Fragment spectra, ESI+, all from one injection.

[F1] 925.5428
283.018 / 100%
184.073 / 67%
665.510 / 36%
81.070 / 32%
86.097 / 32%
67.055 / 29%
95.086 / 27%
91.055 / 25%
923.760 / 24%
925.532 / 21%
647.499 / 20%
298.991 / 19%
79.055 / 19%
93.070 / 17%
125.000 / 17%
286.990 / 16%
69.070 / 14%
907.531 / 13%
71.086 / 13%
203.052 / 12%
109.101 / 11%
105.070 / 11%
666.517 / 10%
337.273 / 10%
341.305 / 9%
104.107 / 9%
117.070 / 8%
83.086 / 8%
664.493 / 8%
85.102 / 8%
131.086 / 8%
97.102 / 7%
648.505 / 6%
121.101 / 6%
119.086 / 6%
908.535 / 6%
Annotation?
Fragments with one fitting formula: 131.086 C10H11+, 121.101 C9H13+, 119.086 C9H11+, 117.070 C9H9+, 109.101 C8H13+, 105.070 C8H9+, 104.107 C5H14NO+, 97.102 C7H13+, 95.086 C7H11+, 93.070 C7H9+, 91.055 C7H7+, 86.097 C5H12N+, 85.102 C6H13+, 83.086 C6H11+, 81.070 C6H9+, 79.055 C6H7+, 71.086 C5H11+, 69.070 C5H9+, 67.055 C5H7+. No confident formula. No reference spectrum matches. Retention 5.6 min.

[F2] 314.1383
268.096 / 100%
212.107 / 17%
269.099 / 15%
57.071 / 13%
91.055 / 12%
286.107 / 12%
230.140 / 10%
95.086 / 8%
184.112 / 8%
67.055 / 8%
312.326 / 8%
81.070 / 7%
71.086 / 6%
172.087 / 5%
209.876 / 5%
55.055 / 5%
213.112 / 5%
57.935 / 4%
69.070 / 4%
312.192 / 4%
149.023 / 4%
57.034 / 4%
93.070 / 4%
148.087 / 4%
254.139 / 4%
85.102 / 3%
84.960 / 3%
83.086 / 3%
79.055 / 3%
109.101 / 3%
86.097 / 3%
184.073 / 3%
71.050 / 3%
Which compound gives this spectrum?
Likely Coumarin 314, CCOC(=O)c1cc2cc3c4c(c2oc1=O)CCCN4CCC3 (C18H19NO4, [M+H]+). Retention 5.7 min.

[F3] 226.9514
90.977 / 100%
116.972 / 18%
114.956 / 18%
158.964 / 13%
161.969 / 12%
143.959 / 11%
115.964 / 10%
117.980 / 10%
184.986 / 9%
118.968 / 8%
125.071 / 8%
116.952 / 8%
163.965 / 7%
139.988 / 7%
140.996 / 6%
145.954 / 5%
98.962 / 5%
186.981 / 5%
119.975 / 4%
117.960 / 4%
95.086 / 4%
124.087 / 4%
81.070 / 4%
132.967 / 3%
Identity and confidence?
Reads as inorganic or metal-containing ion. Retention 5.6 min.

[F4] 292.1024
290.268 / 100%
121.029 / 96% = C7H5O2+ (C4H13NO6 lost)
115.964 / 81%
274.091 / 74%
67.055 / 58% = C5H7+
167.034 / 56% = C8H7O4+ (C3H11NO4 lost)
81.070 / 53% = C6H9+
79.055 / 50% = C6H7+
88.076 / 45% = C4H10NO+
242.247 / 45%
292.101 / 43% = precursor
93.070 / 40% = C7H9+ (C4H9NO8 lost)
216.876 / 39%
267.888 / 36%
197.045 / 36% = C9H9O5+ (C2H9NO3 lost)
60.045 / 35% = C2H6NO+
239.892 / 35%
105.070 / 34% = C8H9+ (C3H9NO8 lost)
95.050 / 33% = C6H7O+ (C5H11NO7 lost)
151.039 / 33% = C8H7O3+ (C3H11NO5 lost)
91.055 / 31% = C7H7+
95.086 / 31% = C7H11+ (C4H7NO8 lost)
167.886 / 28%
268.874 / 28%
57.936 / 28%
214.071 / 26% = C9H12NO5+ (C2H6O3 lost)
229.956 / 25%
179.034 / 25% = C9H7O4+ (C2H11NO4 lost)
55.055 / 25% = C4H7+
122.965 / 25%
249.877 / 24%
110.061 / 24% = C6H8NO+ (C5H10O7 lost)
196.061 / 23% = C9H10NO4+ (C2H8O4 lost)
69.071 / 21% = C5H9+
71.086 / 15% = C5H11+
57.071 / 15% = C4H9+
Which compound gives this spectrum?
Ion C11H18NO8+, likely [M+H]+ of C11H17NO8; structure open. Retention 5.7 min.
Ranked candidates: 5-N-Acetyl-2-deoxy-2,3-didehydro-neuraminic acid, CC(=O)NC1C(O)C=C(C(=O)O)OC1C(O)C(O)CO as [M+H]+, p=0.17 | N-acetylneuraminate, CC(=O)NC1C(O)CC(O)(C(=O)O)OC1C(O)C(O)CO as [M+H-H2O]+, p=0.17 | CC(=O)NC1C2CC(O)(OC1C(O)C(O)CO)C(=O)O2 as [M+H]+, p=0.10 | N-acetyl-2,7-anhydro-alpha-neuraminic acid, CC(=O)NC1C(O)CC2(C(=O)O)OC(C(O)CO)C1O2 as [M+H]+, p=0.04 | CC(=O)NC1C=C(C(=O)O)OC(C(O)C(O)CO)C1O as [M+H]+, p=0.04 | something else, p=0.48

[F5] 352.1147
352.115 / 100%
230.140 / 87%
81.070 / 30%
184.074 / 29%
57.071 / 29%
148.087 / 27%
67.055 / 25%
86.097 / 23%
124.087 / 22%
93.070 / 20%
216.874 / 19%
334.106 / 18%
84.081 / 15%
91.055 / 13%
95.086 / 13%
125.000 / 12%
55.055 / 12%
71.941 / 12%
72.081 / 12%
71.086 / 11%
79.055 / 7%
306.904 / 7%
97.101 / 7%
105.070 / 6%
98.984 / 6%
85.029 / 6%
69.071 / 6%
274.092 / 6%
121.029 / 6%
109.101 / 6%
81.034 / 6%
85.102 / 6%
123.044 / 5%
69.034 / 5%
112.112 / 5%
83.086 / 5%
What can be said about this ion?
Losses from the precursor: H2O to 334.106. Fragments with one fitting formula: 148.087 C8H10N3+, 124.087 C6H10N3+, 112.112 C7H14N+, 109.101 C8H13+, 105.070 C8H9+, 97.101 C7H13+, 95.086 C7H11+, 93.070 C7H9+, 91.055 C7H7+, 86.097 C5H12N+, 85.102 C6H13+, 85.029 C4H5O2+, 84.081 C5H10N+, 83.086 C6H11+, 81.070 C6H9+, 81.034 C5H5O+, 79.055 C6H7+, 72.081 C4H10N+, 71.086 C5H11+, 69.071 C5H9+, 69.034 C4H5O+, 67.055 C5H7+, 57.071 C4H9+, 55.055 C4H7+. No confident formula. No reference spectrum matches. Retention 5.7 min.

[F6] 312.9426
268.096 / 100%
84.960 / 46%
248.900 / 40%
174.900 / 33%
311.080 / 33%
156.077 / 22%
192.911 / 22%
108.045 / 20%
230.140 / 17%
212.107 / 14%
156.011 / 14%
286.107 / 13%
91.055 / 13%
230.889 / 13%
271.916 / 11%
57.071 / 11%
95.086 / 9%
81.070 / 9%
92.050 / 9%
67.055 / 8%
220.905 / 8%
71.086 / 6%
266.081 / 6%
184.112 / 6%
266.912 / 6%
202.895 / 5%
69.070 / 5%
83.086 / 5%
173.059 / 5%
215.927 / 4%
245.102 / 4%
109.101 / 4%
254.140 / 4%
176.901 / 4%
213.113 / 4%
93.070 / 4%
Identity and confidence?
Reads as inorganic or metal-containing ion. A better scan would help confirm this. Retention 5.9 min.

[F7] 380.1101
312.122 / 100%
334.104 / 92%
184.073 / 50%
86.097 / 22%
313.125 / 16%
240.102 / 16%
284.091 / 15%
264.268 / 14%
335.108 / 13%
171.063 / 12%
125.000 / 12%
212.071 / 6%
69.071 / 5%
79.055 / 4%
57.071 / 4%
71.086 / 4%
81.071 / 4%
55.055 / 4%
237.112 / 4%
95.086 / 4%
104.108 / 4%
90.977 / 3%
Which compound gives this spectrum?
Fragments with one fitting formula: 86.097 C5H12N+, 69.071 C5H9+. No confident formula. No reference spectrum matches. Retention 5.6 min.

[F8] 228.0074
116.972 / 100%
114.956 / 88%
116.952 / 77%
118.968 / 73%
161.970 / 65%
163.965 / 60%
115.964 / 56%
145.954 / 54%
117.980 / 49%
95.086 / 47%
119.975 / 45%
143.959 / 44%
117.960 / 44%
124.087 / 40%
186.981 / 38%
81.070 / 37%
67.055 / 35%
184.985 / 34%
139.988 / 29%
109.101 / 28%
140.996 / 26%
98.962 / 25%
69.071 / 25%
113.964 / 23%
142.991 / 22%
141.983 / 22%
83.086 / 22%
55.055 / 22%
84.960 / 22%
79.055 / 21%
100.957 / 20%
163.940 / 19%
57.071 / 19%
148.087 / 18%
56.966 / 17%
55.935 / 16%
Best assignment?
Reads as inorganic or metal-containing ion. Retention 5.9 min.

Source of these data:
Organism: Mus musculus
MS platform: Q Exactive
Run type: standard
Method: C8 column, positive mode, Q Exactive
Dataset: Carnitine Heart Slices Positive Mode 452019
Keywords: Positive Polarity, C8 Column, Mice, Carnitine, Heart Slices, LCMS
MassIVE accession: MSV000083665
